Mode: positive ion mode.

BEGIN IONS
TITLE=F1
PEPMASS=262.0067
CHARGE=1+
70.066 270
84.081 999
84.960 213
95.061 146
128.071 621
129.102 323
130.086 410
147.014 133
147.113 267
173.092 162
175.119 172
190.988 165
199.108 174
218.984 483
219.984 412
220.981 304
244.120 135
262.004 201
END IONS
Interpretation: Unknown. Elutes at 16 s.

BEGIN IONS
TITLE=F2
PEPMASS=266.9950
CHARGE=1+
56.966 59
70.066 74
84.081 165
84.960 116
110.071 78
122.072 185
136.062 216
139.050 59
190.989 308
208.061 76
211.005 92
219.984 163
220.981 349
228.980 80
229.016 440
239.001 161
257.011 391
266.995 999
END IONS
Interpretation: Mass differences fit CO to 239.001. Elutes at 19 s.

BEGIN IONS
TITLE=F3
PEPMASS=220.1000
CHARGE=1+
56.050 173 C3H6N+
61.011 138 C2H5S+
72.082 94 C4H10N+
73.011 101 C3H5S+
74.061 450 C3H8NO+
84.081 172 C5H10N+
94.066 87 C6H8N+
101.060 234 C5H9O2+
104.053 142 C4H10NS+
136.075 110 C8H10NO+ loss of CH8O2S
148.060 98
150.059 100 C5H12NO2S+ loss of C4H6O
154.086 89 C8H12NO2+ loss of CH6OS
156.102 136 C8H14NO2+ loss of CH4OS
160.097 115 C7H14NO3+ loss of C2H4S
175.087 189
202.090 219 C9H16NO2S+ loss of H2O
220.100 999 C9H18NO3S+ (precursor)
END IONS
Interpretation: Ion C9H18NO3S+, likely [M+H]+ of C9H17NO3S; structure open. Likely class: Carboxylic acids and derivatives. Confidence 0.75. Elutes at 22 s.

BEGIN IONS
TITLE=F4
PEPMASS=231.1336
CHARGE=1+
70.066 344 C4H8N+
72.081 164 C4H10N+
74.061 145 C3H8NO+
84.045 132 C4H6NO+
84.081 800 C5H10N+
85.040 592 C3H5N2O+
85.065 510 C5H9O+
97.029 119 C5H5O2+
99.056 170 C4H7N2O+
100.076 453 C5H10NO+
114.067 145
114.091 117 C6H12NO+
126.091 999 C7H12NO+
128.107 330 C7H14NO+
129.102 256 C6H13N2O+
153.091 269 C9H13O2+ loss of CH6N2O2
184.096 419
231.137 126 C10H19N2O4+ (precursor)
END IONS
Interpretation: [M+H]+ of C10H18N2O4; best candidate, uncertain: N,N'-Diacetyl-lysine, CC(=O)NCCCCC(NC(C)=O)C(=O)O. Likely class: Carboxylic acids and derivatives. Confidence 0.67. Elutes at 29 s.
Ranked candidates for C10H18N2O4 [M+H]+: N,N'-Diacetyl-lysine, CC(=O)NCCCCC(NC(C)=O)C(=O)O: 0.67; none of these: 0.33

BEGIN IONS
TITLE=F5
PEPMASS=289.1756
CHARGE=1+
86.097 104 C5H12N+
101.060 207 C5H9O2+
116.071 61 C5H10NO2+
175.119 83
200.813 70
209.886 60
289.177 999 C13H25N2O5+ (precursor)
END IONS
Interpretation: Tentative composition C13H25N2O5+. Another ion of the same compound would help confirm this. Confidence 0.55. Elutes at 39 s.

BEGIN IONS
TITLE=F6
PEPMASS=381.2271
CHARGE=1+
95.086 243 C7H11+
131.086 213 C10H11+
145.101 315 C11H13+
157.101 338 C12H13+
237.164 234 C18H21+
249.163 277 C19H21+
255.174 240 C18H23O+
263.180 239 C20H23+
267.174 237 C19H23O+
273.185 301 C18H25O2+
281.190 339 C20H25O+
291.173 312
299.199 211
309.184 751
327.195 999 C21H27O3+ loss of 3 H2O
345.206 689 C21H29O4+ loss of 2 H2O
363.217 721 C21H31O5+ loss of H2O
381.227 997 C21H33O6+ (precursor)
END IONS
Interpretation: Ion C21H33O6+, likely [M+H]+ of C21H32O6; structure open. Confidence 0.87. Elutes at 116 s.

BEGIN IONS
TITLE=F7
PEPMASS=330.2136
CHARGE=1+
70.066 231 C4H8N+
72.082 480 C4H10N+
84.081 207 C5H10N+
86.097 261 C5H12N+
97.065 88 C6H9O+
107.086 158 C8H11+
131.085 89 C10H11+
145.101 122 C11H13+
159.117 159
169.101 87
171.149 310 C9H19N2O+
172.077 88 C11H10NO+
199.144 183 C10H19N2O2+
204.063 155
270.181 999 C13H24N3O3+ loss of CH4N2O
311.200 419
312.203 192
313.181 91
END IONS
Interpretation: Tentative composition C14H28N5O4+. This spectrum alone may not be enough to confirm it. Confidence 0.65. Elutes at 154 s.

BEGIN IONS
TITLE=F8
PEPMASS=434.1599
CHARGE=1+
86.097 64 C5H12N+
88.040 467 C3H6NO2+
88.063 26
110.957 28
128.064 26
173.129 44
194.096 193 C14H12N+
206.097 39
222.091 600 C15H12NO+
223.096 44
250.086 115 C16H12NO2+
251.094 59
311.203 54
329.214 85
416.149 999 C25H22NO5+ loss of H2O
416.205 59
417.154 159
END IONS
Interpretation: Tentative composition C25H24NO6+. Confidence 0.64. Elutes at 171 s.
Ranked candidates for C25H23NO6 [M+H]+: CC1=CC(=C(c2ccc(N(C)C)cc2)c2cc(C)c(O)c(C(=O)O)c2)C=C(C(=O)O)C1=O: 0.12; none of these: 0.88

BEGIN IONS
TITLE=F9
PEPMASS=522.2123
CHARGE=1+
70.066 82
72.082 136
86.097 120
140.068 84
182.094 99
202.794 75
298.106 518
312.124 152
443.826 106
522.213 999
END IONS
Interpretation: Fragments with one fitting formula: 86.097 C5H12N+, 70.066 C4H8N+. Often a marker: 86.097 (leucine or isoleucine immonium), 70.066 (proline immonium); isomers are possible. Elutes at 191 s.

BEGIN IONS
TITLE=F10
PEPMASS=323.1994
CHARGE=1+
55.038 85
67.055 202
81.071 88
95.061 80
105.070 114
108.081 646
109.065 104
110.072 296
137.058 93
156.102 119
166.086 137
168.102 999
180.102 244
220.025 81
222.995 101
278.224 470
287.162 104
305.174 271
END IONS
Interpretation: Fragments with one fitting formula: 110.072 C5H8N3+, 109.065 C7H9O+, 108.081 C7H10N+, 105.070 C8H9+, 95.061 C5H7N2+. Often a marker: 110.072 (histidine immonium); isomers are possible. Elutes at 208 s.

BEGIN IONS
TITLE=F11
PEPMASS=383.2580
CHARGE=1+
81.070 352 C6H9+
93.070 236 C7H9+
95.086 313 C7H11+
107.086 263 C8H11+
109.101 186 C8H13+
121.101 284 C9H13+
131.085 179 C10H11+
133.101 195 C10H13+
145.101 343 C11H13+
147.117 328 C11H15+
157.101 324 C12H13+
159.117 460 C12H15+
169.102 206 C13H13+
171.117 536 C13H15+
173.132 249 C13H17+
199.148 175 C15H19+
365.246 627
383.257 999 C25H35O3+ (precursor)
END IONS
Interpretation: The ion is C25H35O3+. Confidence 0.97. Elutes at 256 s.

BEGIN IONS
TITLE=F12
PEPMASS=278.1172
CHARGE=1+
67.055 109 C5H7+
79.055 134 C6H7+
81.070 209 C6H9+
93.070 181 C7H9+
95.086 152
105.071 102 C8H9+
107.086 151 C8H11+
109.102 125
121.101 148
131.086 87 C10H11+
133.101 125
135.117 102
147.117 93
149.132 135
219.081 113 C16H11O+ loss of C2H5NO
231.175 113
236.107 999 C16H14NO+ loss of C2H2O
278.117 216 C18H16NO2+ (precursor)
END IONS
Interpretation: Tentative composition C18H16NO2+. Confidence 0.79. Elutes at 267 s.

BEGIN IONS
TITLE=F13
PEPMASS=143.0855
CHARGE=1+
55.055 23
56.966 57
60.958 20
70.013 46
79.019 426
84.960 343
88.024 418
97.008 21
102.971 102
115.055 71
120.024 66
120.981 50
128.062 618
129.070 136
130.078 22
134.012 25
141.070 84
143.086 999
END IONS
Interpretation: The ion is C11H11+. May be an in-source fragment. Elutes at 313 s.

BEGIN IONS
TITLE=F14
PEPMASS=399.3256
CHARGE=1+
81.071 363 C6H9+
93.070 200 C7H9+
95.086 370 C7H11+
97.101 185 C7H13+
107.086 213 C8H11+
109.102 249 C8H13+
119.086 250 C9H11+
121.101 284 C9H13+
133.101 243 C10H13+
135.117 444 C10H15+
145.101 174 C11H13+
147.117 379 C11H15+
149.132 254 C11H17+
161.132 375 C12H17+
189.164 304 C14H21+
201.163 162 C15H21+
257.227 214 C19H29+
399.326 999 C27H43O2+ (precursor)
END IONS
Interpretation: Ion C27H43O2+, likely [M+H-2H2O]+ of C27H46O4; structure open. Likely class: Steroids and steroid derivatives. Confidence 0.73. Elutes at 355 s.
Ranked candidates: 3beta,7beta-Dihydroxy-5beta-cholestan-26-oic acid, CC(CCCC(C)C1CCC2C3C(O)CC4CC(O)CCC4(C)C3CCC12C)C(=O)O as [M+H-2H2O]+: 0.21; 3-hydroxy-5-cholestenoic acid, CC(CCCC(C)C1CCC2C3CC=C4CC(O)CCC4(C)C3CCC12C)C(=O)O as [M+H-H2O]+: 0.20; none of these: 0.59

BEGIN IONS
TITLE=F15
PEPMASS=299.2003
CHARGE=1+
57.071 111 C4H9+
81.071 99 C6H9+
83.086 65 C6H11+
95.086 125 C7H11+
109.102 190 C8H13+
133.101 87 C10H13+
145.101 290 C11H13+
147.117 102 C11H15+
155.085 169 C12H11+
159.116 67
171.117 70 C13H15+
197.132 83 C15H17+
211.148 169 C16H19+ loss of C4H8O2
253.195 372 C19H25+ loss of CH2O2
271.205 167
281.189 96
282.278 999
299.202 777 C20H27O2+ (precursor)
END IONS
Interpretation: The ion is C20H27O2+. Likely class: Prenol lipids. Confidence 1.00. Elutes at 367 s.
Ranked candidates for C20H28O3 [M+H-H2O]+: CC(C)c1ccc2c(c1)C(O)CC1C(C)(C(=O)O)CCCC21C: 0.15; CC(C)(O)c1ccc2c(c1)CCC1C(C)(C(=O)O)CCCC21C: 0.13; none of these: 0.72

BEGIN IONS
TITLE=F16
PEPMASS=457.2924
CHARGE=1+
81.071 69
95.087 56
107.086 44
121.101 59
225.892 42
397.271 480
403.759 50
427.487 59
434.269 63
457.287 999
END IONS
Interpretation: Fragments with one fitting formula: 121.101 C9H13+, 107.086 C8H11+. Elutes at 397 s.

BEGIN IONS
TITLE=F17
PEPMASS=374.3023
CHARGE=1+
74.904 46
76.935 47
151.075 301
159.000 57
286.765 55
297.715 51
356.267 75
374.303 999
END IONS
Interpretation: Tentative composition C22H41NNaO2+. Another ion of the same compound would help confirm this. Elutes at 451 s.

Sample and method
Organism or sample type: Rattus norvegicus
Instrument: Q Exactive
Time: time point 2
Method: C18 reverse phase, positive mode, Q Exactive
Strain: Sprague Dawley
Extract: methanol-water methanol-water (1:1)
Latitude and longitude as deposited: 42.06 N, 87.67 W
Treatment: control diet
Material: feces
Title: ONR Primary - Stool and Plasma
Tags: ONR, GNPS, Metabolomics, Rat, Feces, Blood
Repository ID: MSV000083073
